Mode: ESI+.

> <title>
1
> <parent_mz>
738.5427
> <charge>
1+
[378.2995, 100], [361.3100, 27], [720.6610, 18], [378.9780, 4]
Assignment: The ion is C42H77NO7P+. Class: Glycerophospholipids. This scan alone may not settle the call. Retention 56.6 min.
Fragment ions: 378.2995 C23H40NO3+; 361.3100 C24H41O2+

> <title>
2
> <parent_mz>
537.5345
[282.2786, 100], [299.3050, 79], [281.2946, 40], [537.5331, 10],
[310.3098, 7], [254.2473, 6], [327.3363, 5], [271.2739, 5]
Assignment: Ion C34H69N2O2+, likely [M+H]+ of C34H68N2O2; structure open. Class: Fatty Acyls. Retention 57.3 min.
Fragment ions: 537.5331 C34H69N2O2+ (precursor); 327.3363 C20H43N2O+; 310.3098 C20H40NO+; 299.3050 C18H39N2O+; 282.2786 C18H36NO+; 281.2946 C18H37N2+; 271.2739 C16H35N2O+; 254.2473 C16H32NO+
Chance of each structure for C34H68N2O2 [M+H]+: 0.30 N-[2-(hexadecanoylamino)ethyl]hexadecanamide, CCCCCCCCCCCCCCCC(=O)NCCNC(=O)CCCCCCCCCCCCCCC; 0.04 CCCCCCCCCCCCCCCCCC(=O)NCCNC(=O)CCCCCCCCCCCCC (in silico); 0.66 something else

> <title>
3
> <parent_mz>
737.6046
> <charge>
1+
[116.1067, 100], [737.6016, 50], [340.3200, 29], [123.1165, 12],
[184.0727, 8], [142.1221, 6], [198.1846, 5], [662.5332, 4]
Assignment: Small ions: 123.1165 C9H15+. Ranked ion formulas (unconfirmed): C43H81N2O7+ (100% of fragment height). Retention 57.4 min.

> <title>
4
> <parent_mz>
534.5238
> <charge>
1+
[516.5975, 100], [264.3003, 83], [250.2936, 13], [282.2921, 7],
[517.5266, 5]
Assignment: The ion is C35H68NO2+. This scan alone may not settle the call. Some main peaks are unassigned, so the spectrum may be mixed. Retention 57.4 min.

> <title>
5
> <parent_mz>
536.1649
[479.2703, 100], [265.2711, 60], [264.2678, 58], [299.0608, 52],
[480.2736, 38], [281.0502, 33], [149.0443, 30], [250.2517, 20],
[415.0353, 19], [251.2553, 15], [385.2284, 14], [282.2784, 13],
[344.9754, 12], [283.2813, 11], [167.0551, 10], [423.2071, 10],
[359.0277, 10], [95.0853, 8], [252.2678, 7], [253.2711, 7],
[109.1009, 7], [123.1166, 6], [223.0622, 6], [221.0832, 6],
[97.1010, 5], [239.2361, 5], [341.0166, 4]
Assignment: Small ions: 123.1166 C9H15+, 109.1009 C8H13+, 97.1010 C7H13+, 95.0853 C7H11+. Retention 57.5 min.

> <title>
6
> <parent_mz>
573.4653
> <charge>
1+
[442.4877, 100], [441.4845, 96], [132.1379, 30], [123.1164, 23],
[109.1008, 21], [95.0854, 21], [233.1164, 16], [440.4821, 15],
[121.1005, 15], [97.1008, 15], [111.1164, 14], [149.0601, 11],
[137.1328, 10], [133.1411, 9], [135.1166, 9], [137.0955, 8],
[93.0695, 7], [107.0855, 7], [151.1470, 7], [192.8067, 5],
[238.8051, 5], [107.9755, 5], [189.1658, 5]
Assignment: Small ions: 137.1328 C10H17+, 135.1166 C10H15+, 132.1379 C7H18NO+, 123.1164 C9H15+, 121.1005 C9H13+, 111.1164 C8H15+, 109.1008 C8H13+, 107.0855 C8H11+, 97.1008 C7H13+, 95.0854 C7H11+, 93.0695 C7H9+. Retention 57.6 min.

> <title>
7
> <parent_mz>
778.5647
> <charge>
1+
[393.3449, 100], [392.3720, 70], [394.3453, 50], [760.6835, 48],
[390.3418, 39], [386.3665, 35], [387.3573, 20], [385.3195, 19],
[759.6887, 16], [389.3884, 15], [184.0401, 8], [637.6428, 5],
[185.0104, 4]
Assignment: Best ion formula, uncertain: C45H79NO7P+. The selected precursor is its M+2 isotope peak. Retention 57.7 min.

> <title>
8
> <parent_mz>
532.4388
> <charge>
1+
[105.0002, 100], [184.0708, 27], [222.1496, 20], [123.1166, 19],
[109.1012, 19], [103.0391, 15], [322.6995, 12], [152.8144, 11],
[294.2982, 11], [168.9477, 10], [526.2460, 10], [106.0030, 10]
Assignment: Small ions: 123.1166 C9H15+, 109.1012 C8H13+, 103.0391 C4H7O3+. Ranked ion formulas (unconfirmed): C30H62NO4S+ (52% of fragment height). Retention 57.7 min.

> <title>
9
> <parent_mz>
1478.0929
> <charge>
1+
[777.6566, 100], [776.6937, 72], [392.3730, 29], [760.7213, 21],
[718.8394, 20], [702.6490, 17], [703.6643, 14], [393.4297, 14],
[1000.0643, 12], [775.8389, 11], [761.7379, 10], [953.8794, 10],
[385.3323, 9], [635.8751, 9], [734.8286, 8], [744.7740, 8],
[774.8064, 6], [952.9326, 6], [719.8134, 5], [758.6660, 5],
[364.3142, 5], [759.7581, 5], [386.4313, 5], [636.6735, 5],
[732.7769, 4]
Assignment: Best ion formula, uncertain: C82H156N2NaO14P2+. Another ion of the same compound would help confirm this. Some main peaks are unassigned, so the spectrum may be mixed. Retention 57.9 min.

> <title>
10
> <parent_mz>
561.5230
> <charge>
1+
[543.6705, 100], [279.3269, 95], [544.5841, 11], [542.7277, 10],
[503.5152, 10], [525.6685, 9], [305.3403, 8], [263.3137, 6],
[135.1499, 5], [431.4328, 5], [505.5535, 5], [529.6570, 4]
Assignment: Best ion formula, uncertain: C37H69O3+. This scan alone may not settle the call. Some main peaks are unassigned, so the spectrum may be mixed. Retention 58.0 min.

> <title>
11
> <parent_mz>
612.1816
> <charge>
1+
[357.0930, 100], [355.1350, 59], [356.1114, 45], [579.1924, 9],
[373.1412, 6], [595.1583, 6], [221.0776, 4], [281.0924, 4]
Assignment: Ranked ion formulas (unconfirmed): C29H30N3O12+ (92% of fragment height). Retention 58.0 min.

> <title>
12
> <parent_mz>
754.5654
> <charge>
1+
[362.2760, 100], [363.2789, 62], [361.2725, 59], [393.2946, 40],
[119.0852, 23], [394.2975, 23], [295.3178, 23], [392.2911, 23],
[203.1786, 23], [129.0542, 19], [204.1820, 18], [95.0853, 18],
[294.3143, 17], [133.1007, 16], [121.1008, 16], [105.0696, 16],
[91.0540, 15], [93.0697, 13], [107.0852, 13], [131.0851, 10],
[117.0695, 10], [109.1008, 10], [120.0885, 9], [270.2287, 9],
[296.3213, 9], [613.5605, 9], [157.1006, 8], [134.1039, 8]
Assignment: Small ions: 157.1006 C12H13+, 133.1007 C10H13+, 131.0851 C10H11+, 121.1008 C9H13+, 119.0852 C9H11+, 117.0695 C9H9+, 109.1008 C8H13+, 107.0852 C8H11+, 105.0696 C8H9+, 95.0853 C7H11+, 93.0697 C7H9+, 91.0540 C7H7+. Retention 58.2 min.

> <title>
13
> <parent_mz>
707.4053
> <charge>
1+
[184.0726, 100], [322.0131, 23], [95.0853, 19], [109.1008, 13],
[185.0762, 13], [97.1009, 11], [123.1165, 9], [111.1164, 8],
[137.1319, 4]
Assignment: Small ions: 123.1165 C9H15+, 111.1164 C8H15+, 109.1008 C8H13+, 97.1009 C7H13+, 95.0853 C7H11+. Retention 58.2 min.

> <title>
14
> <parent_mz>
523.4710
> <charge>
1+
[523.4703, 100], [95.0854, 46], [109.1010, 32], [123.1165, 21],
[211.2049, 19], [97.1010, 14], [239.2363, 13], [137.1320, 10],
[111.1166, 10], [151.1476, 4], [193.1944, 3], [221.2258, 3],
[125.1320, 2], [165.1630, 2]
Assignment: Best ion formula, uncertain: C33H63O4+. Retention 58.2 min.
Fragment ions: 523.4703 C33H63O4+ (precursor); 239.2363 C16H31O+; 221.2258 C16H29+; 211.2049 C14H27O+; 193.1944 C14H25+; 165.1630 C12H21+; 151.1476 C11H19+; 137.1320 C10H17+; 125.1320 C9H17+; 123.1165 C9H15+; 111.1166 C8H15+; 109.1010 C8H13+; 97.1010 C7H13+; 95.0854 C7H11+

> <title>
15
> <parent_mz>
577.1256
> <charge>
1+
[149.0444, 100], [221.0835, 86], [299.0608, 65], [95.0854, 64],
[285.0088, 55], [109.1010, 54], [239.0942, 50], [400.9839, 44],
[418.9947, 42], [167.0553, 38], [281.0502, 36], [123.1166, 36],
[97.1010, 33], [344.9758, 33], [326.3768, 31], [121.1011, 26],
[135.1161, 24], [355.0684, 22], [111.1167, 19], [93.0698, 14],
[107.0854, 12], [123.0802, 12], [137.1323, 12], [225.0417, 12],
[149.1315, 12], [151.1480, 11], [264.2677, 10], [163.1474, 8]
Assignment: Small ions: 163.1474 C12H19+, 151.1480 C11H19+, 137.1323 C10H17+, 135.1161 C10H15+, 123.1166 C9H15+, 121.1011 C9H13+, 111.1167 C8H15+, 109.1010 C8H13+, 107.0854 C8H11+, 97.1010 C7H13+, 95.0854 C7H11+, 93.0698 C7H9+. Retention 58.2 min.

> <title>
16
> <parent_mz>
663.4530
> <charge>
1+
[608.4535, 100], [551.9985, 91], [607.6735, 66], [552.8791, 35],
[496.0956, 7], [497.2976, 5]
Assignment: The ion is C42H64O4P+. This scan alone may not settle the call. Some main peaks are unassigned, so the spectrum may be mixed. Retention 58.2 min.

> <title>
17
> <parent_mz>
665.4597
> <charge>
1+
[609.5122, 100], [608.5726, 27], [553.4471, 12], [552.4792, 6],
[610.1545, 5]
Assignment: Best ion formula, uncertain: C42H64O4P+. The selected precursor is its M+2 isotope peak. Retention 58.3 min.

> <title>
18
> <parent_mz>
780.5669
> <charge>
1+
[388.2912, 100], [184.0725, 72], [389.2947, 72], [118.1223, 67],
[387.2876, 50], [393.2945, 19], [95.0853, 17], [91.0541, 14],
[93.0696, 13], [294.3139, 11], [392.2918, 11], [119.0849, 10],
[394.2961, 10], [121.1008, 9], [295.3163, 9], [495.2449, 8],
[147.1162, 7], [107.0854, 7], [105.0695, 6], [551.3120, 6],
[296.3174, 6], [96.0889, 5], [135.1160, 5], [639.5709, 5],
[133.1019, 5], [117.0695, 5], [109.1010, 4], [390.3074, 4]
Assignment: Small ions: 147.1162 C11H15+, 135.1160 C10H15+, 121.1008 C9H13+, 119.0849 C9H11+, 118.1223 C6H16NO+, 107.0854 C8H11+, 105.0695 C8H9+, 95.0853 C7H11+, 93.0696 C7H9+, 91.0541 C7H7+. Retention 58.4 min.

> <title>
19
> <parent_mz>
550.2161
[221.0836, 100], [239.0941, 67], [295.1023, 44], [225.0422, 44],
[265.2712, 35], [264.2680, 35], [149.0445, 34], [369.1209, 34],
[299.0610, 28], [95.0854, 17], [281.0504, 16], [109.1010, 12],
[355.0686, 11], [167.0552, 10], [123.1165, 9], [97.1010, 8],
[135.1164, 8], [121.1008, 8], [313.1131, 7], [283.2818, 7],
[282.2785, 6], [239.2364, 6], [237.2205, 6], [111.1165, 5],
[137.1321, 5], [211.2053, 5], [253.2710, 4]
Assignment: Small ions: 137.1321 C10H17+, 135.1164 C10H15+, 123.1165 C9H15+, 121.1008 C9H13+, 111.1165 C8H15+, 109.1010 C8H13+, 97.1010 C7H13+, 95.0854 C7H11+. Retention 58.4 min.

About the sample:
Species: Homo sapiens
Acquired on: LTQ Orbitrap Velos
Material: primary lung fibroblasts
Treatment: icMERS-CoV infection
Method: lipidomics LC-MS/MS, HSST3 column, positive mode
Time: 48 h
Dataset: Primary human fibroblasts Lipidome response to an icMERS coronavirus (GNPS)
